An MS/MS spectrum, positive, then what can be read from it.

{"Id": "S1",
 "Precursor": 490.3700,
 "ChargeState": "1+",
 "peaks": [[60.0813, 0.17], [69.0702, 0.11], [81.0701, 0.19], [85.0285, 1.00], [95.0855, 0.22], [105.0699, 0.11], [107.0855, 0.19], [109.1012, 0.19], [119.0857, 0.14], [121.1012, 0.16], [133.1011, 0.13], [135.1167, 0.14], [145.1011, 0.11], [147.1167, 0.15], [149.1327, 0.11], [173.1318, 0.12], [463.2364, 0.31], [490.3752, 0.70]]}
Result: By mass alone: 149.1327 C11H17+, 147.1167 C11H15+, 145.1011 C11H13+, 135.1167 C10H15+, 119.0857 C9H11+, 109.1012 C8H13+, 107.0855 C8H11+, 105.0699 C8H9+, 95.0855 C7H11+, 85.0285 C4H5O2+, 81.0701 C6H9+, 69.0702 C5H9+, 60.0813 C3H10N+. Often a marker: 85.0285 (the acylcarnitine marker); isomers are possible. Eluted at 250 s.

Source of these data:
Organism: Mus musculus
Acquired on: Q Exactive
Preparation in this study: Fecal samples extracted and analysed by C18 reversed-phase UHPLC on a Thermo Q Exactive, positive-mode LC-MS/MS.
Sample metadata: strain: C57BL/6N; treatment: sleep disruption; latitude and longitude as deposited: 42.06 N, 87.67 W; method: C18 RP UHPLC, Q Exactive, positive mode; time: before sleep disruption; medium: regular chow diet; material: feces
Data set: ONR MouseStudy
Tags: Sleep Disruption
Repository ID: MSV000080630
